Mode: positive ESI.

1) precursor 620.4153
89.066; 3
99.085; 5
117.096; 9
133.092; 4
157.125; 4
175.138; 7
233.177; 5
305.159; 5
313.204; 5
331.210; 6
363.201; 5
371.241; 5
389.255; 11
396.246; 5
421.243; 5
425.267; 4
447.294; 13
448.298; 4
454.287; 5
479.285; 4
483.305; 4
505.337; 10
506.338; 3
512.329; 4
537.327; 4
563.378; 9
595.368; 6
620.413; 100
Low-mass fragments fit 157.125 C9H17O2+. tR 556 s.

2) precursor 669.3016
137.065; 2
145.034; 17
149.064; 3
167.075; 3
177.059; 100
178.062; 15
179.072; 3
181.091; 4
201.058; 6
205.051; 3
209.085; 20
210.091; 8
231.070; 2
265.157; 7 (C14H21N2O3+)
266.160; 2
267.175; 4
311.087; 4
333.066; 2
355.120; 5 (C20H19O6+)
367.120; 3
385.132; 2
441.203; 3
534.220; 2
536.236; 5
651.295; 2
Tentative composition C35H45N2O11+. tR 250 s.

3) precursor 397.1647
81.076; 6
100.081; 5
109.106; 8
117.075; 6
119.090; 11
121.106; 6
133.105; 11
145.108; 8
147.121; 6
151.079; 6
159.123; 12
161.138; 8
173.132; 7
181.128; 5
187.152; 5
199.118; 5
201.053; 5 (C10H10NaO3+ (C11H16O3 lost))
216.080; 100
217.085; 8
231.091; 8
266.249; 5
337.212; 13
351.183; 5
353.205; 6
355.220; 9
395.247; 5
395.290; 5
397.164; 52 (C21H26NaO6+ precursor)
Tentatively C=CCc1cc(OC)c(OC(C)C(O)c2ccc(O)c(OC)c2)c(OC)c1 (C21H26O6, [M+Na]+). tR 339 s.
Structure candidates for C21H26O6 [M+Na]+, most likely first: C=CCc1cc(OC)c(OC(C)C(O)c2ccc(O)c(OC)c2)c(OC)c1 0.58 | C=CCc1cc(OC)c(OC(C)C(O)c2cc(O)cc(OC)c2)c(OC)c1 0.09 | not listed 0.33

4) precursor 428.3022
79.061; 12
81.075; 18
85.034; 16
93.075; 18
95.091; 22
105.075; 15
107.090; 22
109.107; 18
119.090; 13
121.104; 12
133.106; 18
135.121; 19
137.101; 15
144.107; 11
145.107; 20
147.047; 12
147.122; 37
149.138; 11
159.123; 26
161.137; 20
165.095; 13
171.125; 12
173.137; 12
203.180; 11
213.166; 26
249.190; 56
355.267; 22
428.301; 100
Tentative composition C23H42NO6+. This scan alone may not settle the call. Some main peaks are unassigned, so the spectrum may be mixed. tR 317 s.

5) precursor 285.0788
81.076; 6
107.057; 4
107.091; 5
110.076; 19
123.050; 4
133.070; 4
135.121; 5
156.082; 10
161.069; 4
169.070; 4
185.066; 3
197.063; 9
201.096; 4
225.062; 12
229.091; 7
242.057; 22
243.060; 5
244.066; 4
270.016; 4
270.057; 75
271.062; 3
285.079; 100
C16H13O5+; most likely C16H12O5 as [M+H]+. No structure assigned. tR 257 s.

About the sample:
Sample origin: Mus musculus
MS platform: impact
Sample: treatment: uninfected control; infection phase: post; health: healthy; extract: 50% methanol; latitude and longitude as deposited: 32.84 N, 117.26 W; material: feces; time: day 17 post-infection; method: LC-MS C18 positive ESI, maXis Impact
